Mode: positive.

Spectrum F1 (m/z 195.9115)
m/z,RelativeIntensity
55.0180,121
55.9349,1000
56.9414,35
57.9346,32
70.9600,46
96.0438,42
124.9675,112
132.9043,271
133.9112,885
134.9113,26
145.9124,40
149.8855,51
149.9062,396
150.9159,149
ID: Likely inorganic or metal-containing ion. (p = 0.80).

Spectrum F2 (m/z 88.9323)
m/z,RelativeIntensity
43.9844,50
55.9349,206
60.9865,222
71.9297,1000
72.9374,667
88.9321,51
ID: Likely inorganic or metal-containing ion. (p = 0.80).

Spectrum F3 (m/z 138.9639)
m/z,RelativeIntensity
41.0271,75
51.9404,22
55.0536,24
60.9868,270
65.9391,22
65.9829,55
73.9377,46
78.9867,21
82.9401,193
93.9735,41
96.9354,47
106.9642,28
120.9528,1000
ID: Likely inorganic or metal-containing ion. (p = 0.80).

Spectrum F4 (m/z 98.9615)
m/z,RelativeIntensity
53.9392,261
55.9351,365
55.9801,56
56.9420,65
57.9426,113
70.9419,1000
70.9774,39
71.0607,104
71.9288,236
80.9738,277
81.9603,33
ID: Likely inorganic or metal-containing ion. (p = 0.80).

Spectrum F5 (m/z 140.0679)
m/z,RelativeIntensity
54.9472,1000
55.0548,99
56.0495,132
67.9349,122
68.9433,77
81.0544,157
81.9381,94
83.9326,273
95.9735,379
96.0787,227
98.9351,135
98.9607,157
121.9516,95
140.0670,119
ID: Neutral losses: CO2 to 96.0787. Fragments with one fitting formula: 56.0495 C3H6N+, 55.0548 C4H7+. Formula: undetermined. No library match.

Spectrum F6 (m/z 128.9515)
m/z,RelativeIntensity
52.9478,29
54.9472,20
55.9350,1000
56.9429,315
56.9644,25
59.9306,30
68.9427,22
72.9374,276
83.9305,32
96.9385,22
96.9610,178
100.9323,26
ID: Likely inorganic or metal-containing ion. (p = 0.80).

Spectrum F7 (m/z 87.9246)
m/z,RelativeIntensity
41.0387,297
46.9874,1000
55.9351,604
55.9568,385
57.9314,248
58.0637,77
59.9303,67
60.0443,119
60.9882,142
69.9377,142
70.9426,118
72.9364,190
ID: Likely inorganic or metal-containing ion. (p = 0.80).

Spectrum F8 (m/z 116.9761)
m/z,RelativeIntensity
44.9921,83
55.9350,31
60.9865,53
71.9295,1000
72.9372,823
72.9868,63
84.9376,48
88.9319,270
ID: Likely inorganic or metal-containing ion. (p = 0.80).

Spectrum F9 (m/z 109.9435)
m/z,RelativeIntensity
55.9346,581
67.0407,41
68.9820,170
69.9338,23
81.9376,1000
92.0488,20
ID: Likely inorganic or metal-containing ion. (p = 0.80).

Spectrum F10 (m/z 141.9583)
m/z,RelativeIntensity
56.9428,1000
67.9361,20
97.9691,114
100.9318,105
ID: Likely inorganic or metal-containing ion. (p = 0.80).

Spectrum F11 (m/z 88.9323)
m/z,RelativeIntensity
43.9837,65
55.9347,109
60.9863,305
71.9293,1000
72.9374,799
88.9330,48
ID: Likely inorganic or metal-containing ion. (p = 0.80).

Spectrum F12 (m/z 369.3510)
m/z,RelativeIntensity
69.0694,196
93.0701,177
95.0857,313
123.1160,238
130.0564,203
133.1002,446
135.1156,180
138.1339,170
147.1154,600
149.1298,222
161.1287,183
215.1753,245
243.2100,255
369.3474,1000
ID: Tentative formulas, best first: C27H45+ (score 0.51, explains 51%). Under C27H45+: fragment formulas: 243.2100 C18H27+, 135.1156 C10H15+, 133.1002 C10H13+, 123.1160 C9H15+, 95.0857 C7H11+, 93.0701 C7H9+, 69.0694 C5H9+. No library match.

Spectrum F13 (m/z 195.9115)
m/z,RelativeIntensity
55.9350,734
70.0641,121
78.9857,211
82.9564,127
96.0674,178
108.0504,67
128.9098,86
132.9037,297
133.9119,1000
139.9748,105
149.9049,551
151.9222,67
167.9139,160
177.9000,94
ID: Likely inorganic or metal-containing ion. (p = 0.80).

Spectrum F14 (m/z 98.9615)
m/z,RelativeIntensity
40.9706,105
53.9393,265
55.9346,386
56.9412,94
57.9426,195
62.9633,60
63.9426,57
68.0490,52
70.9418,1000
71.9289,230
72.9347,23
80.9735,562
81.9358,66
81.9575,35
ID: Likely inorganic or metal-containing ion. (p = 0.80).

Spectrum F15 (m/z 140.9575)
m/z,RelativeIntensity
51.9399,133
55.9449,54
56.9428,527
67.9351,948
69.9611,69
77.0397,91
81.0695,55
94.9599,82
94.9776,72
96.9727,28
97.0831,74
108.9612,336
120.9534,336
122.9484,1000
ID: Likely inorganic or metal-containing ion. (p = 0.80).

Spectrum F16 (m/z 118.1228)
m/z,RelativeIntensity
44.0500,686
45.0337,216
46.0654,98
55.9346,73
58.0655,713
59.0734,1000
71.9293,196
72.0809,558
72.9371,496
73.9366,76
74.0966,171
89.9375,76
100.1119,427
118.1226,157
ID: [M+H]+ of C6H15NO, probably N,N-Diethylethanolamine, CCN(CC)CCO. Likely class: Organonitrogen compounds. (p = 0.84).
Peak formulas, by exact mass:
- 118.1226 C6H16NO+ (precursor)
- 100.1119 C6H14N+
- 74.0966 C4H12N+
- 72.0809 C4H10N+
- 58.0655 C3H8N+
- 46.0654 C2H8N+
- 45.0337 C2H5O+
- 44.0500 C2H6N+
Possible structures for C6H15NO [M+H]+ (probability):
- N,N-Diethylethanolamine, CCN(CC)CCO (0.84)
- not listed (0.16)

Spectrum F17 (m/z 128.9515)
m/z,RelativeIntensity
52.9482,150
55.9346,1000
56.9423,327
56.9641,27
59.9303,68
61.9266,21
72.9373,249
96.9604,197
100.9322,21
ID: Likely inorganic or metal-containing ion. (p = 0.80).

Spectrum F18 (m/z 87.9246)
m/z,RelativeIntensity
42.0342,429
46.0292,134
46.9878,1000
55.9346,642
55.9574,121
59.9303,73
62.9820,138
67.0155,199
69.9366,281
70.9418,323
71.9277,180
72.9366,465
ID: Likely inorganic or metal-containing ion. (p = 0.80).

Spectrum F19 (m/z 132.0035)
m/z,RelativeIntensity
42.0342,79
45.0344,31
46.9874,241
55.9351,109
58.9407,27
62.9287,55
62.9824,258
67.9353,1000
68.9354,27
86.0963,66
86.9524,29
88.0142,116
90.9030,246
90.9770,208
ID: Likely inorganic or metal-containing ion. (p = 0.80).

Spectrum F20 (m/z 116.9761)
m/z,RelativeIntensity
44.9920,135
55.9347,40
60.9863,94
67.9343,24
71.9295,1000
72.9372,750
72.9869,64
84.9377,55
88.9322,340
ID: Likely inorganic or metal-containing ion. (p = 0.80).

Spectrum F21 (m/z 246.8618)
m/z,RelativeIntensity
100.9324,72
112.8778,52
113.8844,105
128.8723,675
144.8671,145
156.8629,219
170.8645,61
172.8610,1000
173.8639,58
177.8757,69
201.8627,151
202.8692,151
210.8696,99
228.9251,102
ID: Likely inorganic or metal-containing ion. (p = 0.80).

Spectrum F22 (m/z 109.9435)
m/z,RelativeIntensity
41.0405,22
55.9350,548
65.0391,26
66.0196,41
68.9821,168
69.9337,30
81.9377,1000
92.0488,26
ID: Likely inorganic or metal-containing ion. (p = 0.80).

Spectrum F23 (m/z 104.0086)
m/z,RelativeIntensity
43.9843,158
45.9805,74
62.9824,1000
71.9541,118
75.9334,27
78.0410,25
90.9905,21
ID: Likely inorganic or metal-containing ion. (p = 0.80).

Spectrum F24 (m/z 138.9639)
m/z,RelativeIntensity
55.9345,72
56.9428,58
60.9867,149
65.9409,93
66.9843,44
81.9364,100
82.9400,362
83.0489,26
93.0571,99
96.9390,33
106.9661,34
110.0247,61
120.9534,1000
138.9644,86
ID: Likely inorganic or metal-containing ion. (p = 0.80).

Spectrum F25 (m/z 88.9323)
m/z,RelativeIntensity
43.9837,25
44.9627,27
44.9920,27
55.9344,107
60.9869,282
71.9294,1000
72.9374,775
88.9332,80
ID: Likely inorganic or metal-containing ion. (p = 0.80).

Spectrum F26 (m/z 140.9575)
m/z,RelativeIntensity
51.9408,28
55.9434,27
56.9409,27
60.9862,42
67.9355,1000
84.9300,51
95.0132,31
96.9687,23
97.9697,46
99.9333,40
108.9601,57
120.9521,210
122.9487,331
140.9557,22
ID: Likely inorganic or metal-containing ion. (p = 0.80).

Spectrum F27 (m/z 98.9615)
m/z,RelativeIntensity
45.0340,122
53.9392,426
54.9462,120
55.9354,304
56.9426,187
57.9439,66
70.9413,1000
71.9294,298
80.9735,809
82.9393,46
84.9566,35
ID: Likely inorganic or metal-containing ion. (p = 0.80).

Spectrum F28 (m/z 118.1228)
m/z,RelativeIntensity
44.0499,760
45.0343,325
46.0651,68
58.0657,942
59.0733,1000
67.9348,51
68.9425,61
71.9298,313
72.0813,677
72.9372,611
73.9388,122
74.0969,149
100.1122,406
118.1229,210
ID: [M+H]+ of C6H15NO, probably N,N-Diethylethanolamine, CCN(CC)CCO. Likely class: Organonitrogen compounds. (p = 0.84).
Peak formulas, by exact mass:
- 118.1229 C6H16NO+ (precursor)
- 100.1122 C6H14N+
- 74.0969 C4H12N+
- 72.0813 C4H10N+
- 58.0657 C3H8N+
- 46.0651 C2H8N+
- 45.0343 C2H5O+
- 44.0499 C2H6N+
Possible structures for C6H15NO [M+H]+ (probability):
- N,N-Diethylethanolamine, CCN(CC)CCO (0.84)
- not listed (0.16)

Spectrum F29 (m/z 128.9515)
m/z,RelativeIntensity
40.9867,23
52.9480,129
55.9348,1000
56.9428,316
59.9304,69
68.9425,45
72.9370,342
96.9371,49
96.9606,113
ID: Likely inorganic or metal-containing ion. (p = 0.80).

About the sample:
Sample origin: Homo sapiens
Acquired on: 6545 Q-TOF LC/MS
Project: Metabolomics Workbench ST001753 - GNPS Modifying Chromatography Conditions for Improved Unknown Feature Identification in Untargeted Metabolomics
Tags: GNPS
